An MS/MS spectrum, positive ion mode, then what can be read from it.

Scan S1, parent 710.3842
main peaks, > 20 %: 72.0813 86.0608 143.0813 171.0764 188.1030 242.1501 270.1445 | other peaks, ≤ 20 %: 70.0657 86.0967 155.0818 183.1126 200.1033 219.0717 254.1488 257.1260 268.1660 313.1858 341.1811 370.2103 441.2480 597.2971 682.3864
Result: Fragments with one fitting formula: 171.0764 C7H11N2O3+, 155.0818 C7H11N2O2+, 86.0967 C5H12N+, 86.0608 C4H8NO+, 72.0813 C4H10N+, 70.0657 C4H8N+. Commonly read as 86.0967 (leucine or isoleucine immonium), though other structures fit. Retention time: 2.1 min.

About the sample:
Species: Staphylococcus
Instrument: Q Exactive HF
Preparation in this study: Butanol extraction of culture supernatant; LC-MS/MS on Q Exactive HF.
Run details: medium: BHI
Title: Staphylococcus epidermidis antimicrobial peptides and heterologous BGC knockout
Tags: Antimicrobial Peptides, Non-targeted Metabolomics
MassIVE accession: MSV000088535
